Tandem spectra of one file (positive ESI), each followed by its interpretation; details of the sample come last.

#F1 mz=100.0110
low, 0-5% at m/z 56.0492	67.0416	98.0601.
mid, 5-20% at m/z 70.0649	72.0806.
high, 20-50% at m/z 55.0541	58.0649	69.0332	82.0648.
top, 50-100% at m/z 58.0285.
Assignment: No annotation. Elutes at 12.6 min.

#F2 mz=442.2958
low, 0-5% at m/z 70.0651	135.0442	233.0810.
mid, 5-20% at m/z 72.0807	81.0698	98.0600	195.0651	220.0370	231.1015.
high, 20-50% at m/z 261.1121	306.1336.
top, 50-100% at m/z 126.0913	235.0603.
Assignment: Small ions: 126.0913 C7H12NO+, 98.0600 C5H8NO+, 81.0698 C6H9+, 72.0807 C4H10N+. Elutes at 12.7 min.

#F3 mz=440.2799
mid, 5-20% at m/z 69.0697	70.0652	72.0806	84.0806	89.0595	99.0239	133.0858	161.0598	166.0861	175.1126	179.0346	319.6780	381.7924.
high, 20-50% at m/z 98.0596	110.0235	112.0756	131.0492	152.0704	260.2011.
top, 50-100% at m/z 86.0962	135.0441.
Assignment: Tentative composition C27H38NO4+. Elutes at 12.7 min.
Fragment ions: 69.0697 C5H9+; 70.0652 C4H8N+; 72.0806 C4H10N+; 84.0806 C5H10N+; 86.0962 C5H12N+; 98.0596 C5H8NO+; 110.0235 C5H4NO2+; 112.0756 C6H10NO+; 131.0492 C9H7O+; 135.0441 C8H7O2+; 152.0704 C8H10NO2+; 161.0598 C10H9O2+; 166.0861 C9H12NO2+; 175.1126 C12H15O+; 179.0346 C9H7O4+; 260.2011 C17H26NO+

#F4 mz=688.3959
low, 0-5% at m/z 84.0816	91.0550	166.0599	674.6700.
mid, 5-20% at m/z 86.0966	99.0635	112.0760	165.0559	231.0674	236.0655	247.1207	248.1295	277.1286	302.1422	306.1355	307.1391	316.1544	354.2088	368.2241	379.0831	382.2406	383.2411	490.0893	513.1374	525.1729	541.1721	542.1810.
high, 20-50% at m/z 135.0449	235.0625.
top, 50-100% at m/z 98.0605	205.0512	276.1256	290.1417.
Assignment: Small ions: 112.0760 C6H10NO+, 98.0605 C5H8NO+, 86.0966 C5H12N+. Elutes at 12.7 min.

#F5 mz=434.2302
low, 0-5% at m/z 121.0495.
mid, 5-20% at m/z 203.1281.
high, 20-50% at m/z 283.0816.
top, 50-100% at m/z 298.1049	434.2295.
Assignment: Likely formula C25H33NO4 ([M+Na]+, ion C25H33NNaO4+). Likely class: Quinolines and derivatives. Elutes at 12.7 min.
Fragment ions: 121.0495 C4H9O4+; 203.1281 C10H19O4+; 283.0816 C14H14NNaO4+•; 298.1049 C15H17NNaO4+; 434.2295 C25H33NNaO4+ precursor

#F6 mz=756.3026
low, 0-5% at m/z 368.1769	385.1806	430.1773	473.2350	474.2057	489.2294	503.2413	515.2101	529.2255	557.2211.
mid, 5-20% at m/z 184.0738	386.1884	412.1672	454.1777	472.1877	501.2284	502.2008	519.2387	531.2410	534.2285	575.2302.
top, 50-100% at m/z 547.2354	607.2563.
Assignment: Ranked ion formulas (unconfirmed): C42H46NO12+ 0.41. Elutes at 12.7 min.

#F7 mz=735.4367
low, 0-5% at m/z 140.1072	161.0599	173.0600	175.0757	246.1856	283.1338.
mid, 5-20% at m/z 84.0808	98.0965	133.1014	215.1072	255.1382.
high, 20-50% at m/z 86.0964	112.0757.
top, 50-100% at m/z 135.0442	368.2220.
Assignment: Tentative composition C46H59N2O6+. This ion alone may not settle the call. Elutes at 12.8 min.
Fragment ions: 84.0808 C5H10N+; 86.0964 C5H12N+; 98.0965 C6H12N+; 112.0757 C6H10NO+; 133.1014 C10H13+; 135.0442 C8H7O2+; 215.1072 C14H15O2+; 246.1856 C16H24NO+; 255.1382 C17H19O2+; 368.2220 C23H30NO3+

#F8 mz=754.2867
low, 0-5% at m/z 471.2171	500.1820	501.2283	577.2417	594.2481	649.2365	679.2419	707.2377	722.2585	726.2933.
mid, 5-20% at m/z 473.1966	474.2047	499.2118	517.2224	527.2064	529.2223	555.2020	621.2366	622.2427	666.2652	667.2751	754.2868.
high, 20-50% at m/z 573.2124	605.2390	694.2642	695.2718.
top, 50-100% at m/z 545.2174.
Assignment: Losses from the precursor: C2H4O2 to 694.2642, C5H8O4 to 622.2427. Ranked ion formulas (unconfirmed): C42H44NO12+ 0.51. Top candidate: [M+H]+ of C42H43NO12. Assuming C42H44NO12+: fragment formulas: 726.2933 C41H44NO11+, 722.2585 C41H40NO11+, 694.2642 C40H40NO10+, 622.2427 C37H36NO8+, 605.2390 C34H37O10+, 594.2481 C36H36NO7+, 573.2124 C33H33O9+, 555.2020 C33H31O8+, 545.2174 C32H33O8+, 529.2223 C32H33O7+, 527.2064 C32H31O7+, 517.2224 C31H33O7+, 501.2283 C31H33O6+, 499.2118 C31H31O6+, 474.2047 C32H28NO3+, 473.1966 C29H29O6+. Elutes at 12.8 min.

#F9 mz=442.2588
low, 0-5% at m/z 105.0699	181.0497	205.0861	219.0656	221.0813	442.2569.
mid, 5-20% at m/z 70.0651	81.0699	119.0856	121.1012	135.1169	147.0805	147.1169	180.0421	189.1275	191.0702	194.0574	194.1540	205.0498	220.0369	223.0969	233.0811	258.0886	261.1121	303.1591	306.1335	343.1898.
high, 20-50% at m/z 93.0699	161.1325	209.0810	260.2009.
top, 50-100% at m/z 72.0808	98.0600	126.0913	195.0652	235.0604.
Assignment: Likely formula C26H35NO5 ([M+H]+, ion C26H36NO5+). Elutes at 12.9 min.
Fragment ions: 70.0651 C4H8N+; 72.0808 C4H10N+; 81.0699 C6H9+; 93.0699 C7H9+; 98.0600 C5H8NO+; 105.0699 C8H9+; 119.0856 C9H11+; 121.1012 C9H13+; 126.0913 C7H12NO+; 135.1169 C10H15+; 147.0805 C10H11O+; 147.1169 C11H15+; 161.1325 C12H17+; 181.0497 C9H9O4+; 189.1275 C13H17O+; 191.0702 C11H11O3+; 194.1540 C12H20NO+; 195.0652 C10H11O4+; 205.0498 C11H9O4+; 205.0861 C12H13O3+; 209.0810 C11H13O4+; 219.0656 C12H11O4+; 221.0813 C12H13O4+; 223.0969 C12H15O4+; 233.0811 C13H13O4+; 235.0604 C12H11O5+; 260.2009 C17H26NO+; 261.1121 C15H17O4+; 303.1591 C18H23O4+; 306.1335 C16H20NO5+; 343.1898 C21H27O4+; 442.2569 C26H36NO5+ precursor

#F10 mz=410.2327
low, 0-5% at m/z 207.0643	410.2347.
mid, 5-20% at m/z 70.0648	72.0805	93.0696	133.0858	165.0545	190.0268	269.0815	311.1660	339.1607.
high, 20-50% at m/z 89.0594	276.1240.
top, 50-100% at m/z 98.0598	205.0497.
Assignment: Small ions: 133.0858 C6H13O3+, 98.0598 C5H8NO+, 93.0696 C7H9+, 89.0594 C4H9O2+, 72.0805 C4H10N+, 70.0648 C4H8N+. Commonly read as 89.0594 (polyethylene glycol unit), though other structures fit. Elutes at 12.9 min.

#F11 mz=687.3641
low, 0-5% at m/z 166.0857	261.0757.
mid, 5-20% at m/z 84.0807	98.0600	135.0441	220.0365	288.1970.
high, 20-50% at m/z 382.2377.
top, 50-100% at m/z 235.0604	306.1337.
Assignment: Small ions: 98.0600 C5H8NO+, 84.0807 C5H10N+. Ranked ion formulas (unconfirmed): C40H51N2O8+ 0.14. Elutes at 12.9 min.

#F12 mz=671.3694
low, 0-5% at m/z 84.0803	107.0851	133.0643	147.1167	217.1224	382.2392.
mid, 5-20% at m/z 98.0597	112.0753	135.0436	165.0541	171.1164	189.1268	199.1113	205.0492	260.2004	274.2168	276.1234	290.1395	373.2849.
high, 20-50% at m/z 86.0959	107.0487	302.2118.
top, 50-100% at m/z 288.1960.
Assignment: Small ions: 171.1164 C13H15+, 112.0753 C6H10NO+, 98.0597 C5H8NO+, 86.0959 C5H12N+. Commonly read as 86.0959 (leucine or isoleucine immonium), though other structures fit. Ranked ion formulas (unconfirmed): C40H51N2O7+ 0.13. Elutes at 12.9 min.

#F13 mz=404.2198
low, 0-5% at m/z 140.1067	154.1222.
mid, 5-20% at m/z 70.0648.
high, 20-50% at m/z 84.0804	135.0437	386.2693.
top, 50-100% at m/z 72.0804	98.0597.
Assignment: Tentatively O=C(C=CC=CCCCCCCC=Cc1ccc2c(c1)OCO2)N1CCCC1 or a related isomer (C24H31NO3, [M+Na]+). Likely class: Benzodioxoles. This ion alone may not settle the call. Elutes at 13.0 min.
Fragment ions: 70.0648 C4H8N+; 72.0804 C4H10N+; 84.0804 C5H10N+; 98.0597 C5H8NO+; 135.0437 C8H7O2+; 140.1067 C8H14NO+

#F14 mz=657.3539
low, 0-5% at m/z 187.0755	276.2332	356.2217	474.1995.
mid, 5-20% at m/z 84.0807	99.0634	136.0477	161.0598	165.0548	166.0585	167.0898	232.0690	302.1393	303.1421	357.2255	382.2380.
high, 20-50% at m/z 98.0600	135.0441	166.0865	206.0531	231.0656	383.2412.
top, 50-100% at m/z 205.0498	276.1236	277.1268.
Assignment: [M+H]+ of C39H48N2O7; best candidate, uncertain: CNC1C=CC2C(CC=CC2c2cc(C3CCC4C(O)CC(c5c(CO)c(O)c(O)c(OC)c5CC5=CN=CC5)OC4C3)ccc2O)C1. Likely class: Diarylheptanoids. This ion alone may not settle the call. Elutes at 13.0 min.
Fragment ions: 84.0807 C5H10N+; 98.0600 C5H8NO+; 135.0441 C8H7O2+; 161.0598 C10H9O2+; 165.0548 C9H9O3+; 166.0865 C9H12NO2+; 187.0755 C12H11O2+; 205.0498 C11H9O4+; 231.0656 C13H11O4+; 232.0690 C8H12N2O6+•; 276.1236 C15H18NO4+; 302.1393 C17H20NO4+; 357.2255 C19H33O6+; 382.2380 C24H32NO3+; 383.2412 C21H35O6+

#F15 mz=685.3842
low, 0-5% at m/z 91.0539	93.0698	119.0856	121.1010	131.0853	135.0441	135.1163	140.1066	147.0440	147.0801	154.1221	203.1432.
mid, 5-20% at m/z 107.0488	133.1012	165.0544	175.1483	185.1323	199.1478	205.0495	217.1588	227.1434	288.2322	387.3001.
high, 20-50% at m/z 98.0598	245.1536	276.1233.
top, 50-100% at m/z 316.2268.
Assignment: Small ions: 133.1012 C10H13+, 107.0488 C7H7O+, 98.0598 C5H8NO+. Elutes at 13.1 min.

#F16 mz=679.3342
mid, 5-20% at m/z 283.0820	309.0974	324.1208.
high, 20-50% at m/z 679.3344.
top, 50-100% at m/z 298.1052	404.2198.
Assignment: Likely formula C39H48N2O7 ([M+Na]+, ion C39H48N2NaO7+). Elutes at 13.1 min.
Chance of each structure for C39H48N2O7 [M+Na]+: CNC1C=CC2C(CC=CC2c2cc(C3CCC4C(O)CC(c5c(CO)c(O)c(O)c(OC)c5CC5=CN=CC5)OC4C3)ccc2O)C1 0.30; something else 0.70
Fragment ions: 283.0820 C13H15O7+; 298.1052 C15H17NNaO4+; 309.0974 C15H17O7+; 324.1208 C17H19NNaO4+; 404.2198 C24H31NNaO3+; 679.3344 C39H48N2NaO7+ precursor

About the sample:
Organism: Piper
MS platform: Orbitrap ID-X
Preparation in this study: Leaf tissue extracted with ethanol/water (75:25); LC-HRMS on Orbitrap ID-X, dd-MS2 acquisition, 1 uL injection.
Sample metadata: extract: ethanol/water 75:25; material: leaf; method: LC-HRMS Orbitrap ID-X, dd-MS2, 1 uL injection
Project: Piper Plants LC-HRMS Screening
